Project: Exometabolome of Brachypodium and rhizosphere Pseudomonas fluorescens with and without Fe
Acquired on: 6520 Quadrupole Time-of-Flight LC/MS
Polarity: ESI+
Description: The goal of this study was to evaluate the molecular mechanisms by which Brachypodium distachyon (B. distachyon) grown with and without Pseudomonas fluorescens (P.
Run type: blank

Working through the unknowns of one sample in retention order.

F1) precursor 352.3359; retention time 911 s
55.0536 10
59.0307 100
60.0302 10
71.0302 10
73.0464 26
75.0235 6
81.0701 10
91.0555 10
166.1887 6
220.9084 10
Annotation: Low-mass fragments fit 81.0701 C6H9+, 55.0536 C4H7+. No confident formula. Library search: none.

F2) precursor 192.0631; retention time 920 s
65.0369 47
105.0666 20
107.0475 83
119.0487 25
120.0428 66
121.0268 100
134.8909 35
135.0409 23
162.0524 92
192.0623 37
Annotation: Best ion formula, uncertain: C10H10NO3+. A better scan would help confirm this.

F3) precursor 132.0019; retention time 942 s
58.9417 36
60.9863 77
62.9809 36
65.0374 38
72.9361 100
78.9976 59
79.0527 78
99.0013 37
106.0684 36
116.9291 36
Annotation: Reads as inorganic or metal-containing ion. A better scan would help confirm this. Confidence 0.78.

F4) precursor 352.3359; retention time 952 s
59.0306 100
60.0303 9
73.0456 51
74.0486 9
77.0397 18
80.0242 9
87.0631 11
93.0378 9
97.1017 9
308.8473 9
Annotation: No confident formula. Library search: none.

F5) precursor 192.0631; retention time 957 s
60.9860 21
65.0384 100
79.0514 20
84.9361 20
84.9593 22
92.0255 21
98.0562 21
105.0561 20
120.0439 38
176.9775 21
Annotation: Best ion formula, uncertain: C10H10NO3+. A better scan would help confirm this.

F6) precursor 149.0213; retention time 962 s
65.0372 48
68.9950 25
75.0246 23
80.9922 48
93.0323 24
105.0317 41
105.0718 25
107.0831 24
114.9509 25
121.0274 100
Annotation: Best ion formula, uncertain: C8H5O3+. A better scan would help confirm this. Much of the strong signal is not assigned to this ion.

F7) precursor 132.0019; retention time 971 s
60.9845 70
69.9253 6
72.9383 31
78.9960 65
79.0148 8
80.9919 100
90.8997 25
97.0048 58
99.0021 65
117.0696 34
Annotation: Reads as inorganic or metal-containing ion. A better scan would help confirm this. Confidence 0.71.

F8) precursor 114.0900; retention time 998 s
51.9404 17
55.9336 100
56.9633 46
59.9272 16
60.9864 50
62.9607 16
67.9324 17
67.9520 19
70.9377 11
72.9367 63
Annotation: Reads as inorganic or metal-containing ion. Confidence 0.80.

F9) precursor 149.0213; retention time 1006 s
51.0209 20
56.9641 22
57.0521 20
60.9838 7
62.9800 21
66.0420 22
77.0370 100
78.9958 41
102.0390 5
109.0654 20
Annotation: Best ion formula, uncertain: C8H5O3+. A better scan would help confirm this. Much of the strong signal is not assigned to this ion.

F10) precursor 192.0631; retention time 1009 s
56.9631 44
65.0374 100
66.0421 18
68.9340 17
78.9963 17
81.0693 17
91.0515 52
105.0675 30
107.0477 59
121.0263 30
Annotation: Best ion formula, uncertain: C10H10NO3+. A better scan would help confirm this. Much of the strong signal is not assigned to this ion.

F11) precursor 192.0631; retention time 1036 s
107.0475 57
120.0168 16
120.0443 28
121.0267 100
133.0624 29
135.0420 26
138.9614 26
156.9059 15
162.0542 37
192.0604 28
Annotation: Likely formula C10H9NO3 ([M+H]+, ion C10H10NO3+). A better scan would help confirm this. Confidence 0.72.
Fragment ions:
  162.0542 C9H8NO2+
  135.0420 C8H7O2+
  121.0267 C7H5O2+
  120.0443 C7H6NO+
  107.0475 C7H7O+

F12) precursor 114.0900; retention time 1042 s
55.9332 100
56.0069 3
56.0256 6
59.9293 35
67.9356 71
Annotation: Reads as inorganic or metal-containing ion. Confidence 0.80.

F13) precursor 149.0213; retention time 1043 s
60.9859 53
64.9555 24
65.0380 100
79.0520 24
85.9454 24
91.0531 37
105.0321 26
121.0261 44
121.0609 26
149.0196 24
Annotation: Best ion formula, uncertain: C8H5O3+. A better scan would help confirm this. Much of the strong signal is not assigned to this ion.

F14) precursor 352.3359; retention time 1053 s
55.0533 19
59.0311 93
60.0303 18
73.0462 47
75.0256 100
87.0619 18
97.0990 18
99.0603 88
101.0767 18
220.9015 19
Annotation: Low-mass fragments fit 55.0533 C4H7+. No confident formula. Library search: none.

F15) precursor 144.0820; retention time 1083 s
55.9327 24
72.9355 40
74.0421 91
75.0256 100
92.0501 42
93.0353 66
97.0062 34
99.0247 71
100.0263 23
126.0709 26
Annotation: Neutral losses: H2O to 126.0709, C2H7N to 99.0247. No confident formula. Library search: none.

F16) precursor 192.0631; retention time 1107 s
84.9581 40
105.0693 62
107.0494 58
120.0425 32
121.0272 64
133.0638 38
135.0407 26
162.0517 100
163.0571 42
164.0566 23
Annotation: Best ion formula, uncertain: C10H10NO3+. A better scan would help confirm this.

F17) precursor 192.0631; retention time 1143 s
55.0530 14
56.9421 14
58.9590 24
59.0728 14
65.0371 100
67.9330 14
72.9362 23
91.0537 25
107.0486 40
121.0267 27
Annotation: Best ion formula, uncertain: C10H10NO3+. The call may need more than this one scan. Confidence 0.66.
Fragment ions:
  121.0267 C7H5O2+
  107.0486 C7H7O+
  91.0537 C7H7+
  65.0371 C5H5+
  55.0530 C4H7+

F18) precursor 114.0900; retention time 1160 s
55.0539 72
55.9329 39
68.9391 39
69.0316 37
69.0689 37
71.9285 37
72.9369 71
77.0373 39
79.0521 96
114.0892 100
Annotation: Composition C6H12NO+; not identified further. Much of the strong signal is not assigned to this ion.

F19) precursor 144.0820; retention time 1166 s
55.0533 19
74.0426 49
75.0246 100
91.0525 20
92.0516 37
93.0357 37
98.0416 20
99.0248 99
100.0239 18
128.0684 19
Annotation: Neutral losses: C2H7N to 99.0248. Low-mass fragments fit 55.0533 C4H7+. No confident formula. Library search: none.

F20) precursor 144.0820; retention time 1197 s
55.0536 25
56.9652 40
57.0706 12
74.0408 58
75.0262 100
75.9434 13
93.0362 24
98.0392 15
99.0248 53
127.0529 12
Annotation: Neutral losses: C2H7N to 99.0248. Low-mass fragments fit 55.0536 C4H7+. No confident formula. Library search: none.

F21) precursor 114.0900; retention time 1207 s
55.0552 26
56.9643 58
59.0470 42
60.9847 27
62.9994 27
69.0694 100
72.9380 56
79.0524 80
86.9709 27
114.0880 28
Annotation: Likely formula C6H11NO ([M+H]+, ion C6H12NO+).

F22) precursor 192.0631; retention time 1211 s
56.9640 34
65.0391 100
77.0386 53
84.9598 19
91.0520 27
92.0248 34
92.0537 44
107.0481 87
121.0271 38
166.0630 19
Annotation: Likely formula C10H9NO3 ([M+H]+, ion C10H10NO3+). A better scan would help confirm this. Confidence 0.73.
Fragment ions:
  121.0271 C7H5O2+
  107.0481 C7H7O+
  92.0248 C6H4O+•
  77.0386 C6H5+
  65.0391 C5H5+

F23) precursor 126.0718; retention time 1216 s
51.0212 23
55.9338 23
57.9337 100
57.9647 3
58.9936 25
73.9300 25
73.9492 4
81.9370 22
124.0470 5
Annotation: Reads as inorganic or metal-containing ion. A better scan would help confirm this. Confidence 0.66.

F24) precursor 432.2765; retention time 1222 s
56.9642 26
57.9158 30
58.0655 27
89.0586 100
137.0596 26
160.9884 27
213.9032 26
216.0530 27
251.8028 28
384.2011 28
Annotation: Low-mass fragments fit 137.0596 C8H9O2+, 89.0586 C4H9O2+, 58.0655 C3H8N+. Possible markers: 89.0586 (polyethylene glycol unit). No confident formula. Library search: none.

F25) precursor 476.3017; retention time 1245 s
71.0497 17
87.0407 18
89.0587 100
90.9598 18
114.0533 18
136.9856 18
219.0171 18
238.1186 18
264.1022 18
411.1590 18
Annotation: [M+NH4]+ of C20H42O11, probably decaethylene glycol, OCCOCCOCCOCCOCCOCCOCCOCCOCCOCCO. Confidence 0.83.
Fragment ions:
  238.1186 C13H18O4+•
  89.0587 C4H9O2+
Possible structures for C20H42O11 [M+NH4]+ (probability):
  decaethylene glycol, OCCOCCOCCOCCOCCOCCOCCOCCOCCOCCO 0.83
  none of these 0.17

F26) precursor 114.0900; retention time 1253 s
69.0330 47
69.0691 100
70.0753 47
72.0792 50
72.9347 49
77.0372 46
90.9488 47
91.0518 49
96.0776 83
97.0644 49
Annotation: Likely formula C6H11NO ([M+H]+, ion C6H12NO+).

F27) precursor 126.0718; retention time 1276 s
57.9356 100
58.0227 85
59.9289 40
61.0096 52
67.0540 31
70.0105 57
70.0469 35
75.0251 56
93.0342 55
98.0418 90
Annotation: Reads as inorganic or metal-containing ion. A better scan would help confirm this. Confidence 0.70.

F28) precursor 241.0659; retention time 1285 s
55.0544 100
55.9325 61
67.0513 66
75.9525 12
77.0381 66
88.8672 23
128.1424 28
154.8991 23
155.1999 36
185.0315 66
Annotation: Low-mass fragments fit 77.0381 C6H5+, 55.0544 C4H7+. No confident formula. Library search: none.

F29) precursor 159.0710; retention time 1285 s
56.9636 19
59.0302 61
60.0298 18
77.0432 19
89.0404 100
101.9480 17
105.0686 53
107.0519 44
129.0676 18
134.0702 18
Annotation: No confident formula. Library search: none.

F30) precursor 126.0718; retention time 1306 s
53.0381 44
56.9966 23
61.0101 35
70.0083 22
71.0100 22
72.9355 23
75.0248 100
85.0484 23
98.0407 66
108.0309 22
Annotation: Reads as inorganic or metal-containing ion. A better scan would help confirm this. Confidence 0.62.

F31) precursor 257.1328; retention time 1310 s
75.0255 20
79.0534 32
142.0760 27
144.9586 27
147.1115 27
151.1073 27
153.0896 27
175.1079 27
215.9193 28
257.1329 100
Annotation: Low-mass fragments fit 147.1115 C6H15N2O2+, 79.0534 C6H7+. No confident formula. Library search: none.

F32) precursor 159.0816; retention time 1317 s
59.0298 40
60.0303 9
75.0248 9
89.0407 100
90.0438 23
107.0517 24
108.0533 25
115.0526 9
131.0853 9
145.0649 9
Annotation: Low-mass fragments fit 131.0853 C10H11+. No confident formula. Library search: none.

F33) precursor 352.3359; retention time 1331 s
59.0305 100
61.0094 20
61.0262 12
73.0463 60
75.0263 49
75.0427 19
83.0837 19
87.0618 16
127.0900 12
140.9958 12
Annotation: Low-mass fragments fit 75.0427 C3H7O2+. No confident formula. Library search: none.

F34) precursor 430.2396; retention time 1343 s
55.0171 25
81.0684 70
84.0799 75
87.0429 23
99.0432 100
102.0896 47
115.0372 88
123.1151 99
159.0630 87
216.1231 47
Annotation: [M+H]+ of C21H35NO8, probably COC(=O)CCC(=O)OCCN1C(C)(C)CC(OC(=O)CCC(=O)OC)CC1(C)C. Confidence 0.73.
Fragment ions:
  159.0630 C7H11O4+
  123.1151 C9H15+
  115.0372 C5H7O3+
  102.0896 C5H12NO+
  99.0432 C5H7O2+
  87.0429 C4H7O2+
  84.0799 C5H10N+ tetrahydropyridinium (piperidine type)
  81.0684 C6H9+
  55.0171 C3H3O+
Possible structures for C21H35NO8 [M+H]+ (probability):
  COC(=O)CCC(=O)OCCN1C(C)(C)CC(OC(=O)CCC(=O)OC)CC1(C)C 0.73
  none of these 0.27
